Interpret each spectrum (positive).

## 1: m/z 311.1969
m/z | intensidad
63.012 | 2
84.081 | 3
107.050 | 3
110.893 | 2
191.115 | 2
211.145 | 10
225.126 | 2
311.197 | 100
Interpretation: Ion formula probably C16H27N2O4+. A better scan would help confirm this. tR 146 s.

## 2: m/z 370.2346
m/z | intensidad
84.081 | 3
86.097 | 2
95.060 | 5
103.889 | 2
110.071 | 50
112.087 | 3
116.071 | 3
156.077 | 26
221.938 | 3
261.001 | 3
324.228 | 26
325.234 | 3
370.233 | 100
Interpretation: Neutral losses: CH2O2 to 324.228. Ion formula probably C18H32N3O5+. Class: Carboxylic acids and derivatives. tR 151 s.

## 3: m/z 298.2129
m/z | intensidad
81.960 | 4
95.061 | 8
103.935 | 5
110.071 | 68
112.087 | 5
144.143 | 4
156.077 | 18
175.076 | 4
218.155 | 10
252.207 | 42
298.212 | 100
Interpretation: Neutral losses: CH2O2 to 252.207. Ion C15H28N3O3+, likely [M+H]+ of C15H27N3O3; structure open. tR 150 s.

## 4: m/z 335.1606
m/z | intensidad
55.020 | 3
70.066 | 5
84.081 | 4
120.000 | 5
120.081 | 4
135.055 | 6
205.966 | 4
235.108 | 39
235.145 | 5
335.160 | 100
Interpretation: Ion formula probably C17H23N2O5+. A better scan would help confirm this. tR 143 s.
Chance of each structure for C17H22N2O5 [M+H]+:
  tert-butyl 2-(4-nitrobenzoyl)piperidine-1-carboxylate, CC(C)(C)OC(=O)N1CCCCC1C(=O)c1ccc([N+](=O)[O-])cc1: 0.14
  other: 0.86

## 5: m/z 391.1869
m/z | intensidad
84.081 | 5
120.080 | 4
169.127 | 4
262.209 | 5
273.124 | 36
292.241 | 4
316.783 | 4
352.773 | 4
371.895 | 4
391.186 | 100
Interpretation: Small ions: 120.080 C8H10N+, 84.081 C5H10N+. Ranked ion formulas (unconfirmed): C20H27N2O6+, score 0.16. tR 158 s.

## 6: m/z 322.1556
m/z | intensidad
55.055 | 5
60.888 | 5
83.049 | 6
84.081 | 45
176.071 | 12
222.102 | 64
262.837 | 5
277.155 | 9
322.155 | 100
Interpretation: Small ions: 84.081 C5H10N+, 83.049 C5H7O+, 55.055 C4H7+. Ranked ion formulas (unconfirmed): C19H20N3O2+, score 0.24. tR 157 s.

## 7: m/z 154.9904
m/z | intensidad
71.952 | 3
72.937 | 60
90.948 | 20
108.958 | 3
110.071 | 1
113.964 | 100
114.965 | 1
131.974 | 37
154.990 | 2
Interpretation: Likely inorganic or metal-containing ion. tR 160 s.

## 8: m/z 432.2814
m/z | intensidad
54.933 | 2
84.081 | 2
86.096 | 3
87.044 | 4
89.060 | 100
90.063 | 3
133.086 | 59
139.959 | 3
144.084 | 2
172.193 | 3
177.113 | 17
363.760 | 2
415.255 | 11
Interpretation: Neutral losses: NH3 to 415.255. Fragments: 415.255 C18H39O10+, 177.113 C8H17O4+, 133.086 C6H13O3+, 89.060 C4H9O2+. [M+NH4]+ of C18H38O10, probably Nonaethylene glycol, OCCOCCOCCOCCOCCOCCOCCOCCOCCO. tR 157 s.
Chance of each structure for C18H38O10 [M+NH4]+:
  Nonaethylene glycol, OCCOCCOCCOCCOCCOCCOCCOCCOCCO: 0.87
  other: 0.13

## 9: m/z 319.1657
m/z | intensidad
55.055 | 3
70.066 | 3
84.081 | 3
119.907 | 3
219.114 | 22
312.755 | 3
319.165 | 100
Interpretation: Ion C17H23N2O4+, likely [M+H]+ of C17H22N2O4; structure open. A better scan would help confirm this. tR 141 s.

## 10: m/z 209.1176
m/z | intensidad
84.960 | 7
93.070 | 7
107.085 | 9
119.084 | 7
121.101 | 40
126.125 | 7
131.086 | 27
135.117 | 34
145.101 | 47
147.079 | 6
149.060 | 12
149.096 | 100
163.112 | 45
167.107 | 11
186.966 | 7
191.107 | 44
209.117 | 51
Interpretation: Neutral losses: H2O to 191.107, CH2O2 to 163.112, C2H4O2 to 149.096, CH2O2 + H2O to 145.101. [M+H-H2O]+ of C12H18O4; a weak lead is 12-hydroxyjasmonic acid, O=C(O)CC1CCC(=O)C1CC=CCCO or something close to it. tR 159 s.
Chance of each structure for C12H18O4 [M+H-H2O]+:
  12-hydroxyjasmonic acid, O=C(O)CC1CCC(=O)C1CC=CCCO: 0.22
  4'-hydroxyjasmonic acid, CC(O)C=CCC1C(=O)CCC1CC(=O)O: 0.06
  other: 0.72

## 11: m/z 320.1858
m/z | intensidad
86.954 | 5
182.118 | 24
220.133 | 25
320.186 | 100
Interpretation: Ion formula probably C18H26NO4+. tR 153 s.
Chance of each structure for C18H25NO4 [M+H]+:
  Cc1ccc(CC2(C(=O)O)CCCN2C(=O)OC(C)(C)C)cc1: 0.11
  other: 0.89

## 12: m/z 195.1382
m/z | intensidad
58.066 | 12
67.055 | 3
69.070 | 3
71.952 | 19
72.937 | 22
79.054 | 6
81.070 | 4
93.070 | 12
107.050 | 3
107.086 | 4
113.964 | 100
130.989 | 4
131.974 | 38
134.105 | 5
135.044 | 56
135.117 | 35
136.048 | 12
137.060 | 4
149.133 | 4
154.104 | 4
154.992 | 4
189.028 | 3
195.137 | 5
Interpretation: Neutral losses: C2H4O2 to 135.117. Ion C12H19O2+, likely [M+H]+ of C12H18O2; structure open. Much of the strong signal is not assigned to this ion. tR 160 s.

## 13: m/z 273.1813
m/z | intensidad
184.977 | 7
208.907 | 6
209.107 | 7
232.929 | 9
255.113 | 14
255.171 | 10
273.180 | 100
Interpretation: Neutral losses: H2O to 255.171. Ion formula probably C13H25N2O4+. A better scan would help confirm this. tR 144 s.

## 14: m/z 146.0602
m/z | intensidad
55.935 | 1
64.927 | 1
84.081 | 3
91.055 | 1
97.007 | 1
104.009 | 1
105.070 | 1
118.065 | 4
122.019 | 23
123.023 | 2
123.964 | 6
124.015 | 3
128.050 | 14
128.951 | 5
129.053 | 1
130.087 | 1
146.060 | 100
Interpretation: Neutral losses: H2O to 128.050, CO to 118.065. Fragment formulas: 128.050 C9H6N+, 118.065 C8H8N+. Ion formula C9H8NO+; adduct and structure open. tR 140 s.

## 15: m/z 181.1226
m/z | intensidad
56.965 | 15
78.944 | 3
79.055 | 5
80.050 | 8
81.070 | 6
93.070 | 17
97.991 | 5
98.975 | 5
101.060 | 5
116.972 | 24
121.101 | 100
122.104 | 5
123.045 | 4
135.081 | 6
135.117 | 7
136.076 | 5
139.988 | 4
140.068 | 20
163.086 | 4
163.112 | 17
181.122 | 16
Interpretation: Neutral losses: H2O to 163.112, C2H4O2 to 121.101. Ion C11H17O2+, likely [M+H]+ of C11H16O2; structure open. tR 159 s.
Chance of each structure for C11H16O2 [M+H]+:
  Dihydroactinidiolide, CC1(C)CCCC2(C)OC(=O)C=C12: 0.29
  5,6,7a-trimethyl-3,3a,4,7-tetrahydro-1-benzofuran-2-one, CC1=C(C)CC2(C)OC(=O)CC2C1: 0.08
  O=C1CC2CCCC3CCCC32O1: 0.05
  6,6,8-trimethyl-2-oxabicyclo[3.3.1]non-7-en-3-one, CC1=CC(C)(C)C2CC(=O)OC1C2: 0.04
  7-oxatricyclo[4.3.3.01,6]dodecan-8-one, O=C1CC23CCCCC2(CCC3)O1: 0.03
  other: 0.51

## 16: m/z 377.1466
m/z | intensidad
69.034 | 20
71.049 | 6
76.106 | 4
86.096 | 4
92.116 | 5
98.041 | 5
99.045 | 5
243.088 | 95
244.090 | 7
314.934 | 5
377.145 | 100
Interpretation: [M+H]+ of C17H20N4O6, probably Riboflavin, Cc1cc2nc3c(=O)[nH]c(=O)nc-3n(CC(O)C(O)C(O)CO)c2cc1C. tR 149 s.
Chance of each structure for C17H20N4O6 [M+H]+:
  Riboflavin, Cc1cc2nc3c(=O)[nH]c(=O)nc-3n(CC(O)C(O)C(O)CO)c2cc1C: 0.89
  other: 0.11

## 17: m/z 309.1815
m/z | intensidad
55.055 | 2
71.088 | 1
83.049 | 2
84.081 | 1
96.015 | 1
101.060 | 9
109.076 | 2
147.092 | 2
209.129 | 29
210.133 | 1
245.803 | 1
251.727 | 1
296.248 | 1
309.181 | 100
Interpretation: Assigned ions: 209.129 C11H17N2O2+, 101.060 C5H9O2+, 83.049 C5H7O+, 55.055 C4H7+. Ion formula probably C16H25N2O4+. tR 139 s.

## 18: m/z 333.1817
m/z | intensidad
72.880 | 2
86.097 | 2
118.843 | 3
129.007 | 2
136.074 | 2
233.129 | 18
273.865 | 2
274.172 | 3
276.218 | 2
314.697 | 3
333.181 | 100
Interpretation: Ion formula probably C18H25N2O4+. A better scan would help confirm this. tR 154 s.

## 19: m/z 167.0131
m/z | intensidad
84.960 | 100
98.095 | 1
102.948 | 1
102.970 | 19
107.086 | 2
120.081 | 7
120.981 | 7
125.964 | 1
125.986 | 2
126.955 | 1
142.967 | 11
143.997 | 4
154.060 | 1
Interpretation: Likely inorganic or metal-containing ion. tR 155 s.

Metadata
Source: Rattus
Instrument: Q Exactive
Preparation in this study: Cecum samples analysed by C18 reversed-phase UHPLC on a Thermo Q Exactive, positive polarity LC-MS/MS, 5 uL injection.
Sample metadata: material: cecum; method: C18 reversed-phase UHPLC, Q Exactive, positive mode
Dataset: SEED - Rat Cecum
Repository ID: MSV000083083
